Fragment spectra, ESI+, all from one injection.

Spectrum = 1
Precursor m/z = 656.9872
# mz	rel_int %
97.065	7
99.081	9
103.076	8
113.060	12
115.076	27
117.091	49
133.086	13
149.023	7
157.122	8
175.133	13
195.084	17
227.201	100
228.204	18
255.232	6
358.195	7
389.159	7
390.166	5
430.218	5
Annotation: Small ions: 117.091 C6H13O2+, 115.076 C6H11O2+, 113.060 C6H9O2+, 103.076 C5H11O2+, 99.081 C6H11O+, 97.065 C6H9O+. Formula: undetermined. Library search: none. tR 31.0 min.

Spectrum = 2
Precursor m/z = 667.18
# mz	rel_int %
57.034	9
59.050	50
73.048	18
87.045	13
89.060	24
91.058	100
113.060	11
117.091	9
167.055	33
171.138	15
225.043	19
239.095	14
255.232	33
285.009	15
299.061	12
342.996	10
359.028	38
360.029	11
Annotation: Small ions: 117.091 C6H13O2+, 113.060 C6H9O2+, 89.060 C4H9O2+, 87.045 C4H7O2+, 59.050 C3H7O+, 57.034 C3H5O+. Formula: undetermined. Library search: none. tR 31.0 min.

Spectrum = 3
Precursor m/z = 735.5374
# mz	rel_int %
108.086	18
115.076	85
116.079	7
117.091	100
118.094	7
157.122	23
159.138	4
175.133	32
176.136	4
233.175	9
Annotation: Small ions: 117.091 C6H13O2+, 115.076 C6H11O2+. Formula: undetermined. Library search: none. tR 31.0 min.

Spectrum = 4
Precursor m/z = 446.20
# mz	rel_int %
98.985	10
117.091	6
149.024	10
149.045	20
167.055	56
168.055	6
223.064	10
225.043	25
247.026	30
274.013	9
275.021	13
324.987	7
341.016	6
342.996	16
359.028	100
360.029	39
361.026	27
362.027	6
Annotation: Likely siloxane background ion. tR 31.0 min.

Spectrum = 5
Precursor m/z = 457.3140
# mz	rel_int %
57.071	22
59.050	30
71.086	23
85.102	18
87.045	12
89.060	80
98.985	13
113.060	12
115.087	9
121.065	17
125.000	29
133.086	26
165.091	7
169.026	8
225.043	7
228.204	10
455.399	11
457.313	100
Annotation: Small ions: 121.065 C8H9O+, 115.087 C5H11N2O+, 113.060 C6H9O2+, 89.060 C4H9O2+, 87.045 C4H7O2+, 85.102 C6H13+, 71.086 C5H11+, 59.050 C3H7O+. Formula: undetermined. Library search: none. tR 31.0 min.

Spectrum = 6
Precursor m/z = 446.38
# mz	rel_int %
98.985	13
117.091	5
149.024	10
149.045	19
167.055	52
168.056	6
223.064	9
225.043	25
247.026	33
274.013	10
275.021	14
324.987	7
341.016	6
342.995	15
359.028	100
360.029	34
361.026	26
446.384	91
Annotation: Likely siloxane background ion. tR 31.1 min.

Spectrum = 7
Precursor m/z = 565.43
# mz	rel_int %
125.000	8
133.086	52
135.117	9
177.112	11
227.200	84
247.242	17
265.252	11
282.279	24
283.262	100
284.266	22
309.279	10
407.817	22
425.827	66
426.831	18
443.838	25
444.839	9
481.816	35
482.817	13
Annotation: Small ions: 135.117 C10H15+. Formula: undetermined. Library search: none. tR 31.1 min.

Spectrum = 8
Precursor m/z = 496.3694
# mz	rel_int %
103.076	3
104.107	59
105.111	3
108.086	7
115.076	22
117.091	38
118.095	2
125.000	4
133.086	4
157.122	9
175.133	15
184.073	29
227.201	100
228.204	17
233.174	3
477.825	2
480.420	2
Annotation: Small ions: 117.091 C6H13O2+, 115.076 C6H11O2+, 104.107 C5H14NO+. Formula: undetermined. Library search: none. tR 31.1 min.

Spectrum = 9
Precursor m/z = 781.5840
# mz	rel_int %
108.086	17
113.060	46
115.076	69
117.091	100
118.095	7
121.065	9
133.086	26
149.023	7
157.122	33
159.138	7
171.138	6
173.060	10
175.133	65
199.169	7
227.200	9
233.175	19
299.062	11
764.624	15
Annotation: Small ions: 121.065 C8H9O+, 117.091 C6H13O2+, 115.076 C6H11O2+, 113.060 C6H9O2+. Formula: undetermined. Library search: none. tR 31.1 min.

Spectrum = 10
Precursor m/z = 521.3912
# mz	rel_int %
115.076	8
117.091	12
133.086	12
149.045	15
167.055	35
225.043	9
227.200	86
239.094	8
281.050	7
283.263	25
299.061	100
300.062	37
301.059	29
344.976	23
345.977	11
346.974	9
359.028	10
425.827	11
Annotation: Small ions: 117.091 C6H13O2+, 115.076 C6H11O2+. Formula: undetermined. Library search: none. tR 31.1 min.

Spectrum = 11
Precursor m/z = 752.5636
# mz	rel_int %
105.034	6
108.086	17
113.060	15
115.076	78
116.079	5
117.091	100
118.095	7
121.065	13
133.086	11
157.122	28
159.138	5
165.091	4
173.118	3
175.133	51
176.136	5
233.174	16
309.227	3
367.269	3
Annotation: Small ions: 121.065 C8H9O+, 117.091 C6H13O2+, 115.076 C6H11O2+, 113.060 C6H9O2+. Formula: undetermined. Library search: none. tR 31.1 min.

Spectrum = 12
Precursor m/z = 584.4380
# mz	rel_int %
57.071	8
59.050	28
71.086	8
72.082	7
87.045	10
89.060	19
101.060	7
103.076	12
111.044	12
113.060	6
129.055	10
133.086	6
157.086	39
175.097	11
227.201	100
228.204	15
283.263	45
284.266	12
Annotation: Small ions: 129.055 C6H9O3+, 113.060 C6H9O2+, 111.044 C6H7O2+, 103.076 C5H11O2+, 101.060 C5H9O2+, 89.060 C4H9O2+, 87.045 C4H7O2+, 72.082 C4H10N+, 71.086 C5H11+, 59.050 C3H7O+. Formula: undetermined. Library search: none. tR 31.2 min.

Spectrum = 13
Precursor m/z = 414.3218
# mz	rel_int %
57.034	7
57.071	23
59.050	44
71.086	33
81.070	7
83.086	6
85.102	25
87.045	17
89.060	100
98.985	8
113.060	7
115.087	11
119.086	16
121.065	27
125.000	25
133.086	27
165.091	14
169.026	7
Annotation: Small ions: 169.026 C6H5N2O4+, 121.065 C8H9O+, 119.086 C9H11+, 115.087 C5H11N2O+, 113.060 C6H9O2+, 89.060 C4H9O2+, 87.045 C4H7O2+, 85.102 C6H13+, 83.086 C6H11+, 81.070 C6H9+, 71.086 C5H11+, 59.050 C3H7O+, 57.034 C3H5O+. Formula: undetermined. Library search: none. tR 31.2 min.

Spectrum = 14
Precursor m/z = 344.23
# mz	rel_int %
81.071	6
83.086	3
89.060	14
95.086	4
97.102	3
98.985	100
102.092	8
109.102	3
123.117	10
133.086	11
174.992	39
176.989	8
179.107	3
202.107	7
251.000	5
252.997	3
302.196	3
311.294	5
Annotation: Small ions: 123.117 C9H15+, 102.092 C5H12NO+, 89.060 C4H9O2+, 81.071 C6H9+. Formula: undetermined. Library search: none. tR 31.2 min.

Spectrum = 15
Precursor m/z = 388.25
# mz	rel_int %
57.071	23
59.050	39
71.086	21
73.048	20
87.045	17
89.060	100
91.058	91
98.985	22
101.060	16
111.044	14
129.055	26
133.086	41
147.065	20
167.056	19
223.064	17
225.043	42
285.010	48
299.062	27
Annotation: Small ions: 129.055 C6H9O3+, 111.044 C6H7O2+, 101.060 C5H9O2+, 89.060 C4H9O2+, 87.045 C4H7O2+, 71.086 C5H11+. Formula: undetermined. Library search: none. tR 31.2 min.

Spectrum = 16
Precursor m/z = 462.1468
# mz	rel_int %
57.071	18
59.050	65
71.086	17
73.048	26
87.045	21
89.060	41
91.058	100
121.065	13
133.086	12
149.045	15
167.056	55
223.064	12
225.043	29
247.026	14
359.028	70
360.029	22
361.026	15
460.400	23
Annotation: Small ions: 121.065 C8H9O+, 89.060 C4H9O2+, 87.045 C4H7O2+, 71.086 C5H11+, 59.050 C3H7O+. Formula: undetermined. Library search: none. tR 31.2 min.

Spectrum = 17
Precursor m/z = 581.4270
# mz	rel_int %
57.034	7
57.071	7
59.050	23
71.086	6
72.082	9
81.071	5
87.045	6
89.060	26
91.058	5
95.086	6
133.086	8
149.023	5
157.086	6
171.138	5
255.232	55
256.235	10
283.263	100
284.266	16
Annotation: Small ions: 95.086 C7H11+, 89.060 C4H9O2+, 87.045 C4H7O2+, 81.071 C6H9+, 72.082 C4H10N+, 71.086 C5H11+, 59.050 C3H7O+, 57.071 C4H9+. Formula: undetermined. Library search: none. tR 31.2 min.

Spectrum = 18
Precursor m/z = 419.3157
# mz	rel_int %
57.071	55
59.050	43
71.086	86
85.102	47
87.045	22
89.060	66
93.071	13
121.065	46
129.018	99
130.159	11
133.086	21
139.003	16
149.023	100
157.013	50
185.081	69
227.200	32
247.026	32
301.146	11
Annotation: Small ions: 130.159 C8H20N+, 121.065 C8H9O+, 93.071 C7H9+, 89.060 C4H9O2+, 87.045 C4H7O2+, 85.102 C6H13+, 71.086 C5H11+, 59.050 C3H7O+. Formula: undetermined. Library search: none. tR 31.2 min.

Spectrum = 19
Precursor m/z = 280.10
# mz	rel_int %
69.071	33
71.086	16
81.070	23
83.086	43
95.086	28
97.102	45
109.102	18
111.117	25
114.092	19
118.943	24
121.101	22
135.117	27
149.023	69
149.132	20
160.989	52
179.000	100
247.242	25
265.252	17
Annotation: Small ions: 121.101 C9H13+, 114.092 C6H12NO+, 111.117 C8H15+, 109.102 C8H13+, 97.102 C7H13+, 95.086 C7H11+, 83.086 C6H11+, 81.070 C6H9+, 71.086 C5H11+, 69.071 C5H9+. Formula: undetermined. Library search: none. tR 31.2 min.

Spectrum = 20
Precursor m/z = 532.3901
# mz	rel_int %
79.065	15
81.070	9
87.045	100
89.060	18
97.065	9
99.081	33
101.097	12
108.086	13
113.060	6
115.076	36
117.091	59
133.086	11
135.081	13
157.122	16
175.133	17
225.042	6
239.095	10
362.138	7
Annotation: Small ions: 117.091 C6H13O2+, 115.076 C6H11O2+, 113.060 C6H9O2+, 101.097 C6H13O+, 99.081 C6H11O+, 97.065 C6H9O+, 89.060 C4H9O2+, 87.045 C4H7O2+, 81.070 C6H9+. Formula: undetermined. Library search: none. tR 31.2 min.

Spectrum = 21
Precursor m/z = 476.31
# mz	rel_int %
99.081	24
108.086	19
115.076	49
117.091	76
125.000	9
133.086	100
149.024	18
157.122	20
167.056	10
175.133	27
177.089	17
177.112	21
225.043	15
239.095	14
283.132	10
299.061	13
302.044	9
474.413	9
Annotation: Small ions: 117.091 C6H13O2+, 115.076 C6H11O2+, 99.081 C6H11O+. Formula: undetermined. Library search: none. tR 31.2 min.

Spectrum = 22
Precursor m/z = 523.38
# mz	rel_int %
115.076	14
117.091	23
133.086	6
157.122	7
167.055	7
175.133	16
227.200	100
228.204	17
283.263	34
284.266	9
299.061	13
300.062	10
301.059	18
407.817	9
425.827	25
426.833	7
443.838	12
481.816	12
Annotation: Small ions: 117.091 C6H13O2+, 115.076 C6H11O2+. Formula: undetermined. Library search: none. tR 31.2 min.

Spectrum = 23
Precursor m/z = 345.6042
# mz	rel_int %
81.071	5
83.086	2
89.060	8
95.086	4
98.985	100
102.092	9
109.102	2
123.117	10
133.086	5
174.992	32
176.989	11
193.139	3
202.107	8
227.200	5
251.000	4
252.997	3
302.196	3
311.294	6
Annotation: Small ions: 123.117 C9H15+, 102.092 C5H12NO+, 89.060 C4H9O2+, 81.071 C6H9+. Formula: undetermined. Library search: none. tR 31.2 min.

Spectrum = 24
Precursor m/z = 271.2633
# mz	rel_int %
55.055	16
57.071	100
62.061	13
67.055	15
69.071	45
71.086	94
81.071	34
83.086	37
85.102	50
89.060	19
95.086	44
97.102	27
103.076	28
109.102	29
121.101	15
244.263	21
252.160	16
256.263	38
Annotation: Small ions: 103.076 C5H11O2+, 97.102 C7H13+, 89.060 C4H9O2+, 85.102 C6H13+, 83.086 C6H11+, 71.086 C5H11+, 69.071 C5H9+, 67.055 C5H7+, 62.061 C2H8NO+. Formula: undetermined. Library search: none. tR 31.3 min.

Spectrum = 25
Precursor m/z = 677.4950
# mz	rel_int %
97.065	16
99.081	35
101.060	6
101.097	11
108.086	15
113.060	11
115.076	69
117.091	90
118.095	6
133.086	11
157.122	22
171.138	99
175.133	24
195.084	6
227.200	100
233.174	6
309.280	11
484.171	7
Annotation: Small ions: 117.091 C6H13O2+, 115.076 C6H11O2+, 113.060 C6H9O2+, 101.097 C6H13O+, 101.060 C5H9O2+, 99.081 C6H11O+, 97.065 C6H9O+. Formula: undetermined. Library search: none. tR 31.3 min.

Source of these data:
Organism: Theonella swinhoei
Mass spectrometer: Q Exactive
Strain: yellow chemotype
Material: whole sponge
Title: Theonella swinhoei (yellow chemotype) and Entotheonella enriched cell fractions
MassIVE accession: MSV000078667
